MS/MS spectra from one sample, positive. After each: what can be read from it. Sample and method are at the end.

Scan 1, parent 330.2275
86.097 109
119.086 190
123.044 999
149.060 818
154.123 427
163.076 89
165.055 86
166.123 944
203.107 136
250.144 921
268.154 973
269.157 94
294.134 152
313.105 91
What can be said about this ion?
Tentative composition C17H32NO5+. This spectrum alone may not be enough to confirm it. Eluted at 2.9 min.
Fragment ions: 86.097 C5H12N+; 119.086 C9H11+; 123.044 C7H7O2+; 149.060 C9H9O2+ (C8H23NO3 lost); 154.123 C9H16NO+ (C8H16O4 lost); 163.076 C10H11O2+ (C7H21NO3 lost); 165.055 C9H9O3+ (C8H23NO2 lost); 166.123 C10H16NO+ (C7H16O4 lost); 250.144 C14H20NO3+ (C3H12O2 lost); 268.154 C14H22NO4+ (C3H10O lost)

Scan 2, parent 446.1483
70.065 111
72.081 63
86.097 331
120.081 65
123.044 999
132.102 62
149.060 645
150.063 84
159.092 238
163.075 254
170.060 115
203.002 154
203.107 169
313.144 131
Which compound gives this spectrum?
Low-mass fragments fit 159.092 C10H11N2+, 132.102 C6H14NO2+, 123.044 C7H7O2+, 120.081 C8H10N+, 86.097 C5H12N+, 72.081 C4H10N+, 70.065 C4H8N+. Formula candidates: C22H25ClN3O5+ 0.14. Eluted at 2.9 min.

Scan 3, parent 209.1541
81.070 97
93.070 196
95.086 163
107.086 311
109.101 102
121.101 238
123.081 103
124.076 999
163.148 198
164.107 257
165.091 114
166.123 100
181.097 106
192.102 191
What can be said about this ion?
Ion C13H21O2+, likely [M+H]+ of C13H20O2; structure open. Some main peaks are unassigned, so the spectrum may be mixed. Eluted at 2.9 min.

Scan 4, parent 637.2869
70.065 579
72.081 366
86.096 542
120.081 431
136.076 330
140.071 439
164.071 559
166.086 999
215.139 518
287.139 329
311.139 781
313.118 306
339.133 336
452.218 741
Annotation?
Ion C33H41N4O9+, likely [M+H]+ of C33H40N4O9; structure open. Likely class: Tetrapyrroles and derivatives. Eluted at 2.9 min.
Fragment ions: 70.065 C4H8N+; 72.081 C4H10N+; 86.096 C5H12N+; 120.081 C8H10N+; 136.076 C8H10NO+; 140.071 C7H10NO2+; 164.071 C9H10NO2+; 166.086 C9H12NO2+; 215.139 C10H19N2O3+; 287.139 C16H19N2O3+; 311.139 C18H19N2O3+; 313.118 C17H17N2O4+; 339.133 C19H19N2O4+; 452.218 C25H30N3O5+ (C8H11NO4 lost)

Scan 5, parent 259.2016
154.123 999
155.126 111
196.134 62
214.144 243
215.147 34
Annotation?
Tentative composition C13H27N2O3+. Likely class: Carboxylic acids and derivatives. Eluted at 2.9 min.
Possible structures for C13H23NO3 [M+NH4]+ (probability): 2-[1-[(butanoylamino)methyl]cyclohexyl]acetic acid, CCCC(=O)NCC1(CC(=O)O)CCCCC1: 0.49; 2-[1-[(2-methylpropanoylamino)methyl]cyclohexyl]acetic acid, CC(C)C(=O)NCC1(CC(=O)O)CCCCC1: 0.03; other: 0.48
Fragment ions: 154.123 C9H16NO+ (C4H11NO2 lost); 196.134 C11H18NO2+ (C2H9NO lost); 214.144 C11H20NO3+ (C2H7N lost)

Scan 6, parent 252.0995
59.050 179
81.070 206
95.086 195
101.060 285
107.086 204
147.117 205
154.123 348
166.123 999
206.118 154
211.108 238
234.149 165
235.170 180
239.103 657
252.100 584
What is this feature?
Losses from the precursor: H3PO4 to 154.123. Low-mass fragments fit 154.123 C9H16NO+, 107.086 C8H11+, 101.060 C5H9O2+, 95.086 C7H11+, 81.070 C6H9+, 59.050 C3H7O+. Eluted at 3.0 min.

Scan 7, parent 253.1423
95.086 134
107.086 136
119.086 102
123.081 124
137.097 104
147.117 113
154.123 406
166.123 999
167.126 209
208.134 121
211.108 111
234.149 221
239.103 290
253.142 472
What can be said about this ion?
Low-mass fragments fit 147.117 C11H15+, 137.097 C9H13O+, 123.081 C8H11O+, 119.086 C9H11+, 107.086 C8H11+, 95.086 C7H11+. Eluted at 3.0 min.

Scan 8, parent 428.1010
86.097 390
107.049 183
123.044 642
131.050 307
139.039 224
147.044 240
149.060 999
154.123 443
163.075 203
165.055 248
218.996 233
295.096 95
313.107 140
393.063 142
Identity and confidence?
Losses from the precursor: H2O + NH3 to 393.063. Formula candidates: C18H22NO9S+ 0.57; C21H19ClN3O5+ 0.35. Under C18H22NO9S+: fragment formulas: 393.063 C18H17O8S+, 218.996 C7H7O6S+, 165.055 C9H9O3+, 163.075 C10H11O2+, 154.123 C9H16NO+, 149.060 C9H9O2+, 147.044 C9H7O2+, 139.039 C7H7O3+, 131.050 C9H7O+, 123.044 C7H7O2+, 107.049 C7H7O+. Eluted at 3.0 min.

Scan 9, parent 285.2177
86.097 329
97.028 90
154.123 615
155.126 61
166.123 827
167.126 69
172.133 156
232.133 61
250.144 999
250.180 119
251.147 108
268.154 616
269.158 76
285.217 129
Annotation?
Ion C15H29N2O3+, likely [M+H]+ of C15H28N2O3; structure open. Likely class: Carboxylic acids and derivatives. Eluted at 3.0 min.
Possible structures for C15H28N2O3 [M+H]+ (probability): CC(C)CC(N)C(=O)NCC1(CC(=O)O)CCCCC1: 0.32; other: 0.68
Fragment ions: 86.097 C5H12N+ (C10H17NO3 lost); 97.028 C5H5O2+ (C10H24N2O lost); 154.123 C9H16NO+ (C6H13NO2 lost); 166.123 C10H16NO+ (C5H13NO2 lost); 172.133 C9H18NO2+ (C6H11NO lost); 250.180 C15H24NO2+ (H2O + NH3 lost); 285.217 precursor

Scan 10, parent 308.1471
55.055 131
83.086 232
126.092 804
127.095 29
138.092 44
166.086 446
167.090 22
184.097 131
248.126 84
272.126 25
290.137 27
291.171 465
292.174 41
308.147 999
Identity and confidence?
Ion C14H23NNaO5+, likely [M+Na]+ of C14H23NO5; structure open. Another ion of the same compound would help confirm this. Eluted at 3.0 min.
Fragment ions: 55.055 C4H7+; 83.086 C6H11+; 126.092 C7H12NO+ (C7H11NaO4 lost); 138.092 C8H12NO+ (C6H11NaO4 lost); 166.086 C9H12NO2+ (C5H11NaO3 lost); 184.097 C9H14NO3+ (C5H9NaO2 lost); 248.126 C12H19NNaO3+ (C2H4O2 lost); 308.147 precursor

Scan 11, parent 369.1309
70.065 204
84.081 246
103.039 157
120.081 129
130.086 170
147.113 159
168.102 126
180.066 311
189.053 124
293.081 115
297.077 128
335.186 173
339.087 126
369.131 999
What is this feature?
Low-mass fragments fit 168.102 C9H14NO2+, 147.113 C6H15N2O2+, 130.086 C6H12NO2+, 120.081 C8H10N+, 103.039 C4H7O3+, 84.081 C5H10N+, 70.065 C4H8N+. Formula candidates: C17H17N6O4+ 0.08. Eluted at 3.0 min.

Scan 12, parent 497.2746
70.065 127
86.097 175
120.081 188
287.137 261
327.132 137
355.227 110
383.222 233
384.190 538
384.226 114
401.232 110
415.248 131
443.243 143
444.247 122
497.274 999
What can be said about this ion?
Ion C25H38N4NaO5+, likely [M+Na]+ of C25H38N4O5; structure open. Likely class: Polypeptides. A better scan would help confirm this. Eluted at 3.1 min.
Possible structures for C25H38N4O5 [M+Na]+ (probability): CCC(C)C(NC(=O)C1CCCN1C(=O)C(Cc1ccccc1)NC(=O)C(N)C(C)C)C(=O)O (in silico): 0.06; CC(C)CC(NC(=O)C1CCCN1C(=O)C(Cc1ccccc1)NC(=O)C(N)C(C)C)C(=O)O (in silico): 0.05; other: 0.89
Fragment ions: 70.065 C4H8N+; 86.097 C5H12N+; 120.081 C8H10N+; 287.137 C14H20N2NaO3+; 327.132 C16H20N2NaO4+ (C9H18N2O lost); 355.227 C23H31O3+ (C2H7N4NaO2 lost); 384.190 C19H27N3NaO4+ (C6H11NO lost); 444.247 C22H35N3NaO5+ (C3H3N lost); 497.274 precursor

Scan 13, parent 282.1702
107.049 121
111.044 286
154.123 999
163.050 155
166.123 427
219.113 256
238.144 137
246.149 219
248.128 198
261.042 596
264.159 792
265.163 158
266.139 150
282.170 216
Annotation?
Ion C15H24NO4+, likely [M+H]+ of C15H23NO4; structure open. Eluted at 3.1 min.
Fragment ions: 107.049 C7H7O+ (C8H17NO3 lost); 111.044 C6H7O2+ (C9H17NO2 lost); 154.123 C9H16NO+ (C6H8O3 lost); 166.123 C10H16NO+ (C5H8O3 lost); 238.144 C13H20NO3+ (C2H4O lost); 246.149 C15H20NO2+ (2 H2O lost); 248.128 C14H18NO3+ (CH6O lost); 264.159 C15H22NO3+ (H2O lost); 266.139 C14H20NO4+ (CH4 lost); 282.170 precursor

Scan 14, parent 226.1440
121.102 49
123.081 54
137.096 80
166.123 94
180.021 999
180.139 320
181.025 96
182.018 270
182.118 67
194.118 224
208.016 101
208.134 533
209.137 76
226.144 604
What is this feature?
Ion C12H20NO3+, likely [M+H]+ of C12H19NO3; structure open. Eluted at 3.1 min.

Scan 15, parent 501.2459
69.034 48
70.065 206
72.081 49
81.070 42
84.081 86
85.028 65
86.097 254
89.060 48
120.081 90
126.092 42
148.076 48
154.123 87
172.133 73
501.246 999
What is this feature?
Low-mass fragments fit 172.133 C9H18NO2+, 154.123 C9H16NO+, 126.092 C7H12NO+, 120.081 C8H10N+, 89.060 C4H9O2+, 86.097 C5H12N+, 85.028 C4H5O2+, 84.081 C5H10N+, 81.070 C6H9+, 72.081 C4H10N+, 70.065 C4H8N+, 69.034 C4H5O+. Eluted at 3.1 min.

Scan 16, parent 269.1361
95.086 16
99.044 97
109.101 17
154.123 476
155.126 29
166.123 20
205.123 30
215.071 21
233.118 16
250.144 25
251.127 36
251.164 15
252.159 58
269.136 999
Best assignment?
The ion is C12H22NaO5+. Another ion of the same compound would help confirm this. Eluted at 3.1 min.

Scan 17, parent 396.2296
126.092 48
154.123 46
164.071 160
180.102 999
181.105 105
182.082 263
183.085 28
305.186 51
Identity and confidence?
Formula candidates: C21H35NO4P+ 0.48. Eluted at 3.1 min.

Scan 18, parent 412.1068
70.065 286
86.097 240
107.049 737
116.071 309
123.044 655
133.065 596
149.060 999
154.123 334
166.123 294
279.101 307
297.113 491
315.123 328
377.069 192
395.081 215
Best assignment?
Losses from the precursor: NH3 to 395.081, H2O + NH3 to 377.069. Low-mass fragments fit 166.123 C10H16NO+, 154.123 C9H16NO+, 123.044 C7H7O2+, 116.071 C5H10NO2+, 107.049 C7H7O+, 86.097 C5H12N+, 70.065 C4H8N+. Formula candidates: C16H24ClN3NaO4S+ 0.14. Eluted at 3.1 min.

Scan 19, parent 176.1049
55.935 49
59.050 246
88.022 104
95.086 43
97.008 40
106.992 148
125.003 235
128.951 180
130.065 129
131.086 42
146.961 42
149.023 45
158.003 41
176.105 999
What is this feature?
Tentative composition C9H15NNaO+. Another ion of the same compound would help confirm this. Eluted at 3.1 min.

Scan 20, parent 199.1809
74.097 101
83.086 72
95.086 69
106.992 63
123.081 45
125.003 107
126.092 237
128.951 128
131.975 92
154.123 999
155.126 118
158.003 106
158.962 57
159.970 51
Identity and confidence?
Tentative composition C11H23N2O+. This spectrum alone may not be enough to confirm it. Eluted at 3.1 min.
Possible structures for C11H22N2O [M+H]+ (probability): 3-cyclohexyl-1,1-diethylurea, CCN(CC)C(=O)NC1CCCCC1: 0.26; other: 0.74
Fragment ions: 74.097 C4H12N+ (C7H11NO lost); 83.086 C6H11+ (C5H12N2O lost); 95.086 C7H11+ (C4H12N2O lost); 126.092 C7H12NO+ (C4H11N lost); 154.123 C9H16NO+ (C2H7N lost)

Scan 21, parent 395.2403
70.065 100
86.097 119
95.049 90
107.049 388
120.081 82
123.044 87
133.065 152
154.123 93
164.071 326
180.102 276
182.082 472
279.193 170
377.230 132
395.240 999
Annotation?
Losses from the precursor: H2O to 377.230. Low-mass fragments fit 154.123 C9H16NO+, 123.044 C7H7O2+, 120.081 C8H10N+, 107.049 C7H7O+, 95.049 C6H7O+, 86.097 C5H12N+, 70.065 C4H8N+. Eluted at 3.2 min.

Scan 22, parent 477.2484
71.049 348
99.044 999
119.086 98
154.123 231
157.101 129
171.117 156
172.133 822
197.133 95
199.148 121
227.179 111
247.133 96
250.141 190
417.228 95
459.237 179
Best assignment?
Ion C26H37O8+, likely [M+H]+ of C26H36O8; structure open. Eluted at 3.2 min.
Fragment ions: 71.049 C4H7O+; 99.044 C5H7O2+; 119.086 C9H11+; 157.101 C12H13+; 171.117 C13H15+; 197.133 C15H17+; 199.148 C15H19+; 227.179 C17H23+; 247.133 C15H19O3+; 417.228 C24H33O6+ (C2H4O2 lost); 459.237 C26H35O7+ (H2O lost)

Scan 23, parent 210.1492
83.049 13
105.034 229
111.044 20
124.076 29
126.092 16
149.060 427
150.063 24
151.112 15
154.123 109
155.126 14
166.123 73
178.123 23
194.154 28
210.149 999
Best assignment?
Tentative composition C12H20NO2+. Eluted at 3.3 min.

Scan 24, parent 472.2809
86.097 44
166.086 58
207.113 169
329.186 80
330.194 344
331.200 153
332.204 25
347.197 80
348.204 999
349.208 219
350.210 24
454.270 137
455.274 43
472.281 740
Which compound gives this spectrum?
Tentative composition C26H38N3O5+. Another ion of the same compound would help confirm this. Eluted at 3.3 min.
Fragment ions: 86.097 C5H12N+; 166.086 C9H12NO2+; 207.113 C11H15N2O2+; 329.186 C19H25N2O3+ (C7H13NO2 lost); 330.194 C19H26N2O3+•; 347.197 C19H27N2O4+ (C7H11NO lost); 348.204 C19H28N2O4+•; 454.270 C26H36N3O4+ (H2O lost); 472.281 precursor

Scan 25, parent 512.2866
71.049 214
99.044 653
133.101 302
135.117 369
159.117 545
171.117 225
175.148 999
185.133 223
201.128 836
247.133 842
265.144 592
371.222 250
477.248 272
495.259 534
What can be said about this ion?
Tentative composition C26H42NO9+. This spectrum alone may not be enough to confirm it. Eluted at 3.3 min.
Fragment ions: 71.049 C4H7O+; 99.044 C5H7O2+; 133.101 C10H13+; 135.117 C10H15+; 159.117 C12H15+; 171.117 C13H15+; 175.148 C13H19+; 185.133 C14H17+; 201.128 C14H17O+; 247.133 C15H19O3+; 265.144 C15H21O4+; 371.222 C23H31O4+ (C3H11NO5 lost); 477.248 C26H37O8+ (H2O + NH3 lost); 495.259 C26H39O9+ (NH3 lost)

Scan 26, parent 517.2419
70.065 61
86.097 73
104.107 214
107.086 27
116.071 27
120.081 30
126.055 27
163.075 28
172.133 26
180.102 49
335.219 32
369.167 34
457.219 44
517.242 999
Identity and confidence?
Low-mass fragments fit 172.133 C9H18NO2+, 126.055 C6H8NO2+, 120.081 C8H10N+, 116.071 C5H10NO2+, 107.086 C8H11+, 104.107 C5H14NO+, 86.097 C5H12N+, 70.065 C4H8N+. Eluted at 3.3 min.

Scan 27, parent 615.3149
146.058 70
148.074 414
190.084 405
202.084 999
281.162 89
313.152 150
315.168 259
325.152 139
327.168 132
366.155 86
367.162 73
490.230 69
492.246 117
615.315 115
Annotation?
Tentatively Urobilinogen, CCC1=C(C)C(Cc2[nH]c(Cc3[nH]c(CC4NC(=O)C(C)=C4CC)c(C)c3CCC(=O)O)c(CCC(=O)O)c2C)NC1=O (C33H44N4O6, [M+Na]+). Likely class: Tetrapyrroles and derivatives. Eluted at 3.4 min.
Possible structures for C33H44N4O6 [M+Na]+ (probability): Urobilinogen, CCC1=C(C)C(Cc2[nH]c(Cc3[nH]c(CC4NC(=O)C(C)=C4CC)c(C)c3CCC(=O)O)c(CCC(=O)O)c2C)NC1=O: 0.63; CCC1=C(C)C(Cc2[nH]c(Cc3[nH]c(CC4NC(=O)C(CC)=C4C)c(C)c3CCC(=O)O)c(CCC(=O)O)c2C)NC1=O: 0.04; other: 0.33
Fragment ions: 146.058 C7H9NNaO+; 148.074 C7H11NNaO+; 190.084 C9H13NNaO2+; 202.084 C10H13NNaO2+; 281.162 C16H22N2NaO+; 313.152 C16H22N2NaO3+; 315.168 C16H24N2NaO3+; 325.152 C17H22N2NaO3+; 367.162 C16H23N4O6+; 490.230 C26H33N3NaO5+ (C7H11NO lost); 492.246 C26H35N3NaO5+ (C7H9NO lost); 615.315 precursor

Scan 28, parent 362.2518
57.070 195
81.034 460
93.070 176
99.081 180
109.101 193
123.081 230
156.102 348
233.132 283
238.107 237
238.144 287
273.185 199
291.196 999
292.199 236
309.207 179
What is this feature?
Tentative composition C16H37NNaO6+. Another ion of the same compound would help confirm this. Eluted at 3.4 min.
Fragment ions: 57.070 C4H9+; 81.034 C5H5O+; 93.070 C7H9+; 99.081 C6H11O+; 109.101 C8H13+; 123.081 C8H11O+; 156.102 C8H14NO2+

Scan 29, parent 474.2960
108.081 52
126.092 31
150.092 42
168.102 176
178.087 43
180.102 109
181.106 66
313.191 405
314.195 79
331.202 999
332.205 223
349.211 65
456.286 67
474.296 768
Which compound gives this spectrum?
Low-mass fragments fit 108.081 C7H10N+. Formula candidates: C22H46NNaO6P+ 0.30. Eluted at 3.4 min.
